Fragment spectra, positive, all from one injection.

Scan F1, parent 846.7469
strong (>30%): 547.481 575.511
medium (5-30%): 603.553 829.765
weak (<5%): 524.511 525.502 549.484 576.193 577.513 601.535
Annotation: Best ion formula, uncertain: C53H100NO6+. RT 3958 s.

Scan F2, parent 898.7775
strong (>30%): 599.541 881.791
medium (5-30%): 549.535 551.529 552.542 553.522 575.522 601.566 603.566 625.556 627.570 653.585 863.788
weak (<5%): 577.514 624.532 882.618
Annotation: Best ion formula, uncertain: C57H104NO6+. RT 4011 s.

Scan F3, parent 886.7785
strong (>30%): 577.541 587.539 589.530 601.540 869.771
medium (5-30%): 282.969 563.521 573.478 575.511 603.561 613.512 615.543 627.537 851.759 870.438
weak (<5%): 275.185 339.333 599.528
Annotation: Best ion formula, uncertain: C56H104NO6+. RT 4030 s.

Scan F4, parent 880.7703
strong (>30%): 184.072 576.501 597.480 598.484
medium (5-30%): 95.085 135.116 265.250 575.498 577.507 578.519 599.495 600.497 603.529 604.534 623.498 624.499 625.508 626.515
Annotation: Small ions: 135.116 C10H15+, 95.085 C7H11+. Formula: undetermined. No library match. RT 4060 s.

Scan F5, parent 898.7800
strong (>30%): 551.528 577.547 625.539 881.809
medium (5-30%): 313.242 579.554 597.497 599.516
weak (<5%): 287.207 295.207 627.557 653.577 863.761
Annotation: Best ion formula, uncertain: C57H104NO6+. A better scan would help confirm this. RT 4077 s.

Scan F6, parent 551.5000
strong (>30%): 239.177 [C18H23+] 495.278
medium (5-30%): 123.044 [C7H7O2+] 137.044 151.082 211.143 221.177 267.229 [C17H31O2+]
weak (<5%): 125.064 139.092 165.103 237.237 240.057 295.241 313.288 314.302 315.259 533.391
Annotation: Composition C35H67O4+; not identified further. A better scan would help confirm this. RT 4080 s.

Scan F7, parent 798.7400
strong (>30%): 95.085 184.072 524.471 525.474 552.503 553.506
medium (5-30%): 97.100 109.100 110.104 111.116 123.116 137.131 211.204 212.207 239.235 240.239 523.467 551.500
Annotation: Small ions: 137.131 C10H17+, 123.116 C9H15+, 111.116 C8H15+, 109.100 C8H13+, 97.100 C7H13+, 95.085 C7H11+. Formula: undetermined. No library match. RT 4086 s.

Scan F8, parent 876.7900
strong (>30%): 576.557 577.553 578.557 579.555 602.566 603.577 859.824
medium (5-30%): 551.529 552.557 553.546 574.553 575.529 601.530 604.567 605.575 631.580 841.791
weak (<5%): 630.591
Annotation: Composition C55H106NO6+; not identified further. A better scan would help confirm this. RT 4093 s.

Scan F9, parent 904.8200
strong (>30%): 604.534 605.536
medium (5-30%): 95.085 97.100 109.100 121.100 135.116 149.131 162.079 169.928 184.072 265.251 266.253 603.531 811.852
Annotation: Best ion formula, uncertain: C57H108NO6+. What was isolated is the M+2 isotope of that ion. RT 4123 s.

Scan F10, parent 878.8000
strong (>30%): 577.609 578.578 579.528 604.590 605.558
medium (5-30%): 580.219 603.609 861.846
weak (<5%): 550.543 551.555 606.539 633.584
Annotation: Best ion formula, uncertain: C55H106NO6+. What was isolated is the M+2 isotope of that ion. RT 4125 s.

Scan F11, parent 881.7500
strong (>30%): 95.085 [C7H11+] 109.100 [C8H13+] 121.100 [C9H13+] 577.515 599.496 [C37H68NaO4+] 603.529 881.749 [C55H102NaO6+ precursor]
medium (5-30%): 97.101 [C7H13+] 111.116 [C8H15+] 123.116 [C9H15+] 135.116 [C10H15+] 137.131 [C10H17+] 149.131 [C11H17+] 184.072 [C9H12O4+•] 239.235 [C16H31O+] 247.241 [C18H31+] 265.252 [C18H33O+] 625.506
Annotation: C55H102NaO6+; most likely C55H102O6 as [M+Na]+. No structure assigned. RT 4139 s.

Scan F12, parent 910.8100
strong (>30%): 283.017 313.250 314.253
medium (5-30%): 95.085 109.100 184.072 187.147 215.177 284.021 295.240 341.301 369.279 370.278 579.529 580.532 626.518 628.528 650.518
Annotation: Small ions: 109.100 C8H13+, 95.085 C7H11+. Formula: undetermined. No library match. RT 4142 s.

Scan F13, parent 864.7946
strong (>30%): 565.538 577.546 591.565 [C39H75O3+]
medium (5-30%): 551.533 563.548 593.571 605.579 847.821
weak (<5%): 537.529 549.523 566.173 592.234 619.601 864.803 [C54H106NO6+ precursor]
Annotation: Best ion formula, uncertain: C54H106NO6+. RT 4172 s.

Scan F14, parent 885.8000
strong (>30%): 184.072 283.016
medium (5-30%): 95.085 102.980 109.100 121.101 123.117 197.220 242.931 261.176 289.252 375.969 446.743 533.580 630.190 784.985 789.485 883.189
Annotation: Small ions: 109.100 C8H13+, 95.085 C7H11+. Formula: undetermined. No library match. RT 4175 s.

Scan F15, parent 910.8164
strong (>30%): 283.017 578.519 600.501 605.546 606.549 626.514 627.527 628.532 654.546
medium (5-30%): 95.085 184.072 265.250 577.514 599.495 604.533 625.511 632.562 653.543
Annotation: Best ion formula, uncertain: C59H108NO5+. A better scan would help confirm this. RT 4207 s.

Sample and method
Species: Homo sapiens
Acquired on: LTQ Orbitrap Velos
Preparation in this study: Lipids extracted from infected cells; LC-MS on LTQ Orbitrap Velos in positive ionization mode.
Run details: treatment: icSARS-CoV delta ORF6 mutant infection; time: 0 h post-infection; strain: 2B4; method: lipidomics, positive ionization, LTQ Orbitrap Velos; material: cells; dose: MOI 5
Data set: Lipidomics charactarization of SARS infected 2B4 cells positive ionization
